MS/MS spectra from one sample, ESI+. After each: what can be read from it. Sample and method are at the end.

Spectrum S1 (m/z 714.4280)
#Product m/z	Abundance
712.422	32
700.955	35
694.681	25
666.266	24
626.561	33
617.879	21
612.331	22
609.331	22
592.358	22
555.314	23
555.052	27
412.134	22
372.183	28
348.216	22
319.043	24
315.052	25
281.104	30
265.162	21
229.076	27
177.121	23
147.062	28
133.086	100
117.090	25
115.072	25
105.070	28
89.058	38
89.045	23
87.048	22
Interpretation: Small ions: 89.058 C4H9O2+. Often a marker: 89.058 (polyethylene glycol unit); isomers are possible. Observed at 226 s.

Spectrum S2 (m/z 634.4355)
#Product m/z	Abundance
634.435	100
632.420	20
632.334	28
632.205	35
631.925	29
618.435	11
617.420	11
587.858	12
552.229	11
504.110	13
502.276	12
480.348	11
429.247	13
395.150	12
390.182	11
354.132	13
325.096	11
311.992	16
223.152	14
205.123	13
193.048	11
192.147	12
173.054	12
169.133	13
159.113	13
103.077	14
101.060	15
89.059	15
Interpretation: Small ions: 173.054 C6H9N2O4+, 89.059 C4H9O2+. Often a marker: 89.059 (polyethylene glycol unit); isomers are possible. Observed at 228 s.

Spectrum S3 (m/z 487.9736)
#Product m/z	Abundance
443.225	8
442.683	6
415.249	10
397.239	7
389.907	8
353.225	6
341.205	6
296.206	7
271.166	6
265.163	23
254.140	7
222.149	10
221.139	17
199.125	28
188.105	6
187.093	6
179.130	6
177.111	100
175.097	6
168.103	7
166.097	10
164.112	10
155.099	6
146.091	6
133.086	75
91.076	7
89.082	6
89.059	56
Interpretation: Small ions: 91.076 C4H11O2+, 89.059 C4H9O2+. Often a marker: 89.059 (polyethylene glycol unit); isomers are possible. Candidate ion formulas, none certain: C15H20BrKN3O4S2+ 0.34. Observed at 225 s.

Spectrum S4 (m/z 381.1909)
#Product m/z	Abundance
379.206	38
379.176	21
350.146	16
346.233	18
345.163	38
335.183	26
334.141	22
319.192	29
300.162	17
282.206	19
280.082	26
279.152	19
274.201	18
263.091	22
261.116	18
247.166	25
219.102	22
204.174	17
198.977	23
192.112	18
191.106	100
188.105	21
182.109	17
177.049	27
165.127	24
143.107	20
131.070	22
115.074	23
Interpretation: Precursor loses CH5N to 350.146, CH2O2 to 335.183. Observed at 227 s.

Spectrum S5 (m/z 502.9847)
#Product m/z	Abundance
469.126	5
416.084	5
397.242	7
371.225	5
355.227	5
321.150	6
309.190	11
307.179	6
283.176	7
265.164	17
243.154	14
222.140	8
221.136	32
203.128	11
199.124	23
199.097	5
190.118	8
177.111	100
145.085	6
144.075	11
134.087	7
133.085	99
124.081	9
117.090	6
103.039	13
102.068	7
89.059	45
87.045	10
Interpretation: Small ions: 89.059 C4H9O2+, 87.045 C4H7O2+. Often a marker: 89.059 (polyethylene glycol unit); isomers are possible. Observed at 227 s.

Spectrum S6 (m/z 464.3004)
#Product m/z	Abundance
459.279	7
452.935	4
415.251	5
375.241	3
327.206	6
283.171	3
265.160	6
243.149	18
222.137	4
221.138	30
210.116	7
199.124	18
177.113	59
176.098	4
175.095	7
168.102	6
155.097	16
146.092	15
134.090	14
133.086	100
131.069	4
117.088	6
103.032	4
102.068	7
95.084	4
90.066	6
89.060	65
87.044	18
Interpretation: Small ions: 89.060 C4H9O2+, 87.044 C4H7O2+. Often a marker: 89.060 (polyethylene glycol unit); isomers are possible. Observed at 223 s.

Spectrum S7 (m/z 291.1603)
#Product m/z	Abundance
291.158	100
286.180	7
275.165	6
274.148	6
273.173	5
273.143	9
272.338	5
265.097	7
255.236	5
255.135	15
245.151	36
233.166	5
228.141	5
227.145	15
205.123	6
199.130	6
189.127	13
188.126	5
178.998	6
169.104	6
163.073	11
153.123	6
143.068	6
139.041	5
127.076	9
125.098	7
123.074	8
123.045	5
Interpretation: Ion formula probably C17H23O4+. Observed at 223 s.
Peak formulas, by exact mass: 123.045 C7H7O2+; 125.098 C8H13O+; 127.076 C7H11O2+; 163.073 C10H11O2+; 189.127 C13H17O+; 205.123 C13H17O2+; 227.145 C16H19O+; 245.151 C16H21O2+; 255.135 C17H19O2+; 291.158 C17H23O4+ (precursor)

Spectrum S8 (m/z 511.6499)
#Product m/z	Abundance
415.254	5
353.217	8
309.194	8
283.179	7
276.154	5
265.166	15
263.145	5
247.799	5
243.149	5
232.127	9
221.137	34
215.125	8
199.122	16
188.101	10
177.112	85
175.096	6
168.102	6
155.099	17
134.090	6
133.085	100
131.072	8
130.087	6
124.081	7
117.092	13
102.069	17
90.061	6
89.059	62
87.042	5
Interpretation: Small ions: 89.059 C4H9O2+, 87.042 C4H7O2+. Often a marker: 89.059 (polyethylene glycol unit); isomers are possible. Observed at 228 s.

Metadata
Species: Homo sapiens
Mass spectrometer: maXis
Preparation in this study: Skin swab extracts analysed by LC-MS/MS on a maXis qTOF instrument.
Material: skin swab extract
Project: skin swabs
